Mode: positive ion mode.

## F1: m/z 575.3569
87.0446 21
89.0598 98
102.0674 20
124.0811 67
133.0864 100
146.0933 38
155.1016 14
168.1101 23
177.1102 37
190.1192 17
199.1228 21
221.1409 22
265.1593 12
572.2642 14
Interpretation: Fragments with one fitting formula: 133.0864 C6H13O3+, 89.0598 C4H9O2+, 87.0446 C4H7O2+. Commonly read as 133.0864 (polyethylene glycol unit), 89.0598 (polyethylene glycol unit), though other structures fit. Eluted at 4.3 min.

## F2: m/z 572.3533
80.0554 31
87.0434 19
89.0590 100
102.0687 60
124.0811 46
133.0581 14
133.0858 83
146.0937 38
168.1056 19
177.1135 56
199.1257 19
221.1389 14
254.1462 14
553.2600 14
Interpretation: Fragments with one fitting formula: 133.0858 C6H13O3+, 89.0590 C4H9O2+. Commonly read as 133.0858 (polyethylene glycol unit), 89.0590 (polyethylene glycol unit), though other structures fit. Eluted at 4.3 min.

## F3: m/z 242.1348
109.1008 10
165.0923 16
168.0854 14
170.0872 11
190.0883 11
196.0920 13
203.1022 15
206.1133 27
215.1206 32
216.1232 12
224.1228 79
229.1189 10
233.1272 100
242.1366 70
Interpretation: Losses from the precursor: 2 H2O to 206.1133. Eluted at 4.6 min.

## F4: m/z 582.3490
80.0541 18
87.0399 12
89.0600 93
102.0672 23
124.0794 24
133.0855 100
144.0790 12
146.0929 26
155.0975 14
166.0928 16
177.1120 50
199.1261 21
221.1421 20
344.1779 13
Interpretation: Best ion formula, uncertain: C27H52NO12+. This scan alone may not settle the call. Eluted at 4.3 min.
Peak assignments: m/z 89.0600 C4H9O2+; m/z 133.0855 C6H13O3+; m/z 177.1120 C8H17O4+

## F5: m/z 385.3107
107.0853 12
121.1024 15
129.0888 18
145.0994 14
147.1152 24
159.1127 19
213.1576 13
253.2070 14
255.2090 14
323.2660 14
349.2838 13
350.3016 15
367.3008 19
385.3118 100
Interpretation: Composition C26H41O2+; not identified further. This scan alone may not settle the call. Eluted at 4.4 min.

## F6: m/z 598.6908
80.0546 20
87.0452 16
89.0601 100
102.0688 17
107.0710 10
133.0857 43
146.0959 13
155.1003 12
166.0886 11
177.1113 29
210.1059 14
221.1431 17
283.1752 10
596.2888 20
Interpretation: Fragments with one fitting formula: 146.0959 C10H12N+, 133.0857 C6H13O3+, 89.0601 C4H9O2+. Commonly read as 133.0857 (polyethylene glycol unit), 89.0601 (polyethylene glycol unit), though other structures fit. Eluted at 4.3 min.

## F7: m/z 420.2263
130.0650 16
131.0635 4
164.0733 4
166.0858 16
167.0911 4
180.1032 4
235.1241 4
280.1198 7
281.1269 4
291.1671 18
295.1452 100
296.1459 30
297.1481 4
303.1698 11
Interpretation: Best ion formula, uncertain: C25H30N3O3+. Eluted at 4.4 min.
Peak assignments: m/z 130.0650 C9H8N+; m/z 166.0858 C9H12NO2+; m/z 295.1452 C18H19N2O2+; m/z 303.1698 C17H23N2O3+

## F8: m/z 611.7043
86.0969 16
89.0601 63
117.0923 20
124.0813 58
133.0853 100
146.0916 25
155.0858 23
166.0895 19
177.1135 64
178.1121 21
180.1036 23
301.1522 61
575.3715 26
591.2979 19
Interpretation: Fragments with one fitting formula: 155.0858 C12H11+, 89.0601 C4H9O2+, 86.0969 C5H12N+. Commonly read as 89.0601 (polyethylene glycol unit), 86.0969 (leucine or isoleucine immonium), though other structures fit. Eluted at 4.3 min.

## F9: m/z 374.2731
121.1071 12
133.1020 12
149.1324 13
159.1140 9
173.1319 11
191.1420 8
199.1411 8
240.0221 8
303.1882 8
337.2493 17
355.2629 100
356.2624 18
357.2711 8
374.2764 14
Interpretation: Losses from the precursor: H2O to 356.2624. Fragments with one fitting formula: 173.1319 C13H17+, 149.1324 C11H17+. Eluted at 4.4 min.

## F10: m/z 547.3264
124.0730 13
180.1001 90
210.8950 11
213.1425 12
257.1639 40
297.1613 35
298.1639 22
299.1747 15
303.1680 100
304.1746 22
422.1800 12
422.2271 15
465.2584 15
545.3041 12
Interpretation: Best ion formula, uncertain: C32H43N4O4+. This scan alone may not settle the call. Eluted at 4.6 min.

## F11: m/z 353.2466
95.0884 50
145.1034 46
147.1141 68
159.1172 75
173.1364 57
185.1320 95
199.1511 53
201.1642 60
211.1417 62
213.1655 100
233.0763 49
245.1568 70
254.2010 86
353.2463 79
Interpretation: Best ion formula, uncertain: C24H33O2+. Much of the strong signal is not assigned to this ion. Eluted at 4.5 min.

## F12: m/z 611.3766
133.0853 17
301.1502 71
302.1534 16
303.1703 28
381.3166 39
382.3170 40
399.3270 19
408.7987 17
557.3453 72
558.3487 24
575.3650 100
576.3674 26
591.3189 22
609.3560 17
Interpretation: Composition C33H55O10+; not identified further. This scan alone may not settle the call. Much of the strong signal is not assigned to this ion. Eluted at 4.3 min.

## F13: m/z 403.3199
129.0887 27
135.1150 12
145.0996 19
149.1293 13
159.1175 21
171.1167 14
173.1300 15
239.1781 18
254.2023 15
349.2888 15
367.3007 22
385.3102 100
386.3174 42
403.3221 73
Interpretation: Composition C26H43O3+; not identified further. This scan alone may not settle the call. Eluted at 4.4 min.
Peak assignments: m/z 159.1175 C12H15+; m/z 171.1167 C13H15+; m/z 254.2023 C19H26+•; m/z 349.2888 C26H37+ loss of 3 H2O; m/z 367.3007 C26H39O+ loss of 2 H2O; m/z 385.3102 C26H41O2+ loss of H2O; m/z 386.3174 C26H42O2+•; m/z 403.3221 C26H43O3+ precursor

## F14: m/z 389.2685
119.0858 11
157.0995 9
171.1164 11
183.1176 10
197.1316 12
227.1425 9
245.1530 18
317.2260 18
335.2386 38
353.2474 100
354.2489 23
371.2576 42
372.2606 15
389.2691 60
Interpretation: Tentatively 7-Ketodeoxycholic acid, CC(CCC(=O)O)C1CCC2C3C(=O)CC4CC(O)CCC4(C)C3CC(O)C12C (C24H38O5, [M+H-H2O]+). Class: Steroids and steroid derivatives. Eluted at 4.2 min.
Peak assignments: m/z 119.0858 C9H11+; m/z 171.1164 C13H15+; m/z 183.1176 C14H15+; m/z 197.1316 C15H17+; m/z 227.1425 C16H19O+; m/z 245.1530 C16H21O2+; m/z 317.2260 C24H29+ loss of H8O4; m/z 353.2474 C24H33O2+ loss of 2 H2O; m/z 371.2576 C24H35O3+ loss of H2O; m/z 389.2691 C24H37O4+ precursor
Structure candidates, most likely first: 7-Ketodeoxycholic acid, CC(CCC(=O)O)C1CCC2C3C(=O)CC4CC(O)CCC4(C)C3CC(O)C12C as [M+H-H2O]+ 0.70; CC(CCC(=O)O)C1CCC2C3=CCC4CC(O)CCC4(C)C3=CC(O)C21C as [M+H]+ 0.04; other 0.26

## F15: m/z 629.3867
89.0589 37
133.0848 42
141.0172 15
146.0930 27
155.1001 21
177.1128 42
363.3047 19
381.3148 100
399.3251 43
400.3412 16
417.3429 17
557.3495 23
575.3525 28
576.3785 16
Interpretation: Best ion formula, uncertain: C33H57O11+. This scan alone may not settle the call. Eluted at 4.3 min.

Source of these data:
Organism or sample type: Homo sapiens
Acquired on: impact
This injection: method: C18 reverse phase, ESI positive, Maxis Impact HD; time: day 2; material: feces; extract: ethanol-water (9:1); clinical group: healthy
Dataset: Malawi Legume Study
